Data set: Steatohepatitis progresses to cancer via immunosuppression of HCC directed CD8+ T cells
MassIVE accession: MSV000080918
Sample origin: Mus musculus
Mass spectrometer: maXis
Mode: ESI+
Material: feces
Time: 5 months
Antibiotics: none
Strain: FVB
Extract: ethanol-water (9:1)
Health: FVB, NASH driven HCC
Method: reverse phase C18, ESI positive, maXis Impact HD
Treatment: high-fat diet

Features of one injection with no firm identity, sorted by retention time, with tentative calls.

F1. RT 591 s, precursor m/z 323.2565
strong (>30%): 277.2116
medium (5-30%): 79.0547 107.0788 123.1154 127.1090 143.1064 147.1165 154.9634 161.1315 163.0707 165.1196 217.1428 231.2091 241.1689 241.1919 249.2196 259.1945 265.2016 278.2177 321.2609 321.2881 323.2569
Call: Tentative composition C20H35O3+. Some main peaks are unassigned, so the spectrum may be mixed.

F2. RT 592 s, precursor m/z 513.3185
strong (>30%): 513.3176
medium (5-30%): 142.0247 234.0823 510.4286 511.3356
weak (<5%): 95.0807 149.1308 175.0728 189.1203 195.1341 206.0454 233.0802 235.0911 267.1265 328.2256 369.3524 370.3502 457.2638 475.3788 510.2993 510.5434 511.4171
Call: Tentative composition C29H46NaO6+. This scan alone may not settle the call.

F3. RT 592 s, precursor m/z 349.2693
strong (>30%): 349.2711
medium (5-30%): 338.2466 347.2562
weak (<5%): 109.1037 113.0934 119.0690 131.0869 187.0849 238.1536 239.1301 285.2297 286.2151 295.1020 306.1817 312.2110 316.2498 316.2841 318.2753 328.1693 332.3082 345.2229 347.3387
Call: Ion formula C20H38NaO3+; adduct and structure open. This ion alone may not settle the call.

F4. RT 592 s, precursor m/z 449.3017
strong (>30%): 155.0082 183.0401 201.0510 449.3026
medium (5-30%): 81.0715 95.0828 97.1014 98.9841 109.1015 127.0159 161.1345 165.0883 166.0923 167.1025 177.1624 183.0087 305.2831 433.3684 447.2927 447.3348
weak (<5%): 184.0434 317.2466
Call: Tentative composition C23H46O6P+.
Chance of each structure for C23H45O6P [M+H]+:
  CCCCCC=CCC=CCCCCCCCCOCC(O)COP(=O)(O)OCC (in silico): 0.10
  CCCCCCCCC=CCCCCCCCC1OCC(COP(=O)(OC)OC)O1: 0.05
  not listed: 0.85
Annotated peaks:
  449.3026 = C23H46O6P+ (precursor)
  317.2466 = C21H33O2+
  305.2831 = C21H37O+
  201.0510 = C5H14O6P+
  183.0401 = C5H12O5P+
  177.1624 = C13H21+
  127.0159 = C2H8O4P+
  109.1015 = C8H13+
  98.9841 = H4O4P+
  97.1014 = C7H13+

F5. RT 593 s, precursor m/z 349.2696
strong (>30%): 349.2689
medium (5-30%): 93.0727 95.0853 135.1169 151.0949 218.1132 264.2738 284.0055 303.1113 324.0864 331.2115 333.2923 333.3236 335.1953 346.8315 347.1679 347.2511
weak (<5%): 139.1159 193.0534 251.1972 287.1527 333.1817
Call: Ion formula C20H38NaO3+; adduct and structure open. This ion alone may not settle the call.

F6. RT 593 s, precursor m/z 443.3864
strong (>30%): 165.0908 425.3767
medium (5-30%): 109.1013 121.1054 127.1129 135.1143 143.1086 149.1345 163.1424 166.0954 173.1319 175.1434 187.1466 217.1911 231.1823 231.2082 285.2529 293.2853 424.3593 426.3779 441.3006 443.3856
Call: Tentative composition C30H51O2+. This scan alone may not settle the call.
Annotated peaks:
  443.3856 = C30H51O2+ (precursor)
  425.3767 = C30H49O+
  231.2082 = C17H27+
  187.1466 = C14H19+
  173.1319 = C13H17+
  165.0908 = C10H13O2+
  109.1013 = C8H13+

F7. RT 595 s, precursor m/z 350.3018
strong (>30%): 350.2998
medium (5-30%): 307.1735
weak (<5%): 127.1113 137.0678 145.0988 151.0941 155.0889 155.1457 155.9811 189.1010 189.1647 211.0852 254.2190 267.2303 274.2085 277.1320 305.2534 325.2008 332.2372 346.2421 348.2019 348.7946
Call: Ion formula C20H41NNaO2+; adduct and structure open. This ion alone may not settle the call.

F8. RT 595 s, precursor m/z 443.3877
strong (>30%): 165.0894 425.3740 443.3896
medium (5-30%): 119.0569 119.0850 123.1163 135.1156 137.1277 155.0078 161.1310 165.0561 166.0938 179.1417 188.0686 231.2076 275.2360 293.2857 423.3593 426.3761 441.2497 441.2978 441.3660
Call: Tentative composition C30H51O2+.
Annotated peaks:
  443.3896 = C30H51O2+ (precursor)
  425.3740 = C30H49O+
  275.2360 = C19H31O+
  179.1417 = C12H19O+
  165.0894 = C10H13O2+
  161.1310 = C12H17+
  135.1156 = C10H15+
  123.1163 = C9H15+
  119.0850 = C9H11+

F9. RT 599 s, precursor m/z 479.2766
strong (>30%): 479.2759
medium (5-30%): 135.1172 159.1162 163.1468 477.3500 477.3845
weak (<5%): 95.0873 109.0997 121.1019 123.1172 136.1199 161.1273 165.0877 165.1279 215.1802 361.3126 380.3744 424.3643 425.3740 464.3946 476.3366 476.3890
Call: By mass alone: 165.1279 C11H17O+, 159.1162 C12H15+, 135.1172 C10H15+, 123.1172 C9H15+, 121.1019 C9H13+.

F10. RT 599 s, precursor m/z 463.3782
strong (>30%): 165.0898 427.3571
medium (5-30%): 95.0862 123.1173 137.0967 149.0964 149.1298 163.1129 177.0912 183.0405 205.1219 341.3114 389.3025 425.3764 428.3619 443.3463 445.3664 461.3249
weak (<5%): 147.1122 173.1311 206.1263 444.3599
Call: Ion C29H51O4+, likely [M+H]+ of C29H50O4; structure open. Likely class: Prenol lipids.
Chance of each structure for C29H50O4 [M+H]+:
  Cc1c(C)c2c(c(C)c1O)CCC(C)(CCCC(C)CCCC(C)(O)CCCC(C)(C)O)O2: 0.37
  CC1=C(C)C(=O)C(CCC(C)(O)CCCC(C)CCCC(C)CCCC(C)(C)O)=C(C)C1=O: 0.10
  Cc1c(C)c2c(c(C)c1O)CCC(C)(CCCC(C)CC(O)CC(C)CCCC(C)(C)O)O2: 0.09
  Cc1c(C)c2c(c(C)c1O)CC(O)C(C)(CCCC(C)CCCC(C)CCCC(C)CO)O2 (in silico): 0.04
  not listed: 0.40
Annotated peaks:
  445.3664 = C29H49O3+
  427.3571 = C29H47O2+
  389.3025 = C25H41O3+
  205.1219 = C13H17O2+
  177.0912 = C11H13O2+
  173.1311 = C13H17+
  165.0898 = C10H13O2+
  149.0964 = C10H13O+
  137.0967 = C9H13O+
  123.1173 = C9H15+
  95.0862 = C7H11+

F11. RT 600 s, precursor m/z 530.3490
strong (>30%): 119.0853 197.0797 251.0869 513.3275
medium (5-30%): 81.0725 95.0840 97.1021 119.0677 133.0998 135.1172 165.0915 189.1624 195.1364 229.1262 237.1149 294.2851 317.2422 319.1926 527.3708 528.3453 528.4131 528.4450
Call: Tentative composition C28H52NO6S+.
Annotated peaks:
  319.1926 = C16H31O4S+
  251.0869 = C17H15S+
  237.1149 = C10H21O4S+
  229.1262 = C12H21O2S+
  197.0797 = C10H13O4+
  195.1364 = C12H19O2+
  189.1624 = C14H21+
  165.0915 = C10H13O2+
  135.1172 = C10H15+
  133.0998 = C10H13+
  119.0853 = C9H11+
  97.1021 = C7H13+
  95.0840 = C7H11+

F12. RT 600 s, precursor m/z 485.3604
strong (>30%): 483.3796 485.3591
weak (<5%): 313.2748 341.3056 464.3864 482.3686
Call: Tentative composition C29H50NaO4+. This ion alone may not settle the call.

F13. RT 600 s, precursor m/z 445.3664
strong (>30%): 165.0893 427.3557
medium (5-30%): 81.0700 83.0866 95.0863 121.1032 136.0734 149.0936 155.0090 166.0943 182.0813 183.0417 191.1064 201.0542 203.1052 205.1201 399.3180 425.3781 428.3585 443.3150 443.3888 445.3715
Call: Tentative composition C29H49O3+. This scan alone may not settle the call.
Annotated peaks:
  427.3557 = C29H47O2+
  205.1201 = C13H17O2+
  203.1052 = C13H15O2+
  191.1064 = C12H15O2+
  165.0893 = C10H13O2+
  95.0863 = C7H11+
  81.0700 = C6H9+

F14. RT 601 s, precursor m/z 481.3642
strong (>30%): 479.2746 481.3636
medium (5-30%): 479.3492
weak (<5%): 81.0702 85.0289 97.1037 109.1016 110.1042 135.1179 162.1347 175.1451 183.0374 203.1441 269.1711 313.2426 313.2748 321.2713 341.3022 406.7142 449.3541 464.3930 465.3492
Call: Tentative composition C30H50NaO3+. This ion alone may not settle the call.

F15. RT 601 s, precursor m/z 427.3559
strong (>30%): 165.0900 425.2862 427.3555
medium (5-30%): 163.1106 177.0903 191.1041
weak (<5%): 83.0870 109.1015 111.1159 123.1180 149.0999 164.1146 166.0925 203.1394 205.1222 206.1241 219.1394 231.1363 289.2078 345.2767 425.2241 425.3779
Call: Tentative composition C29H47O2+.
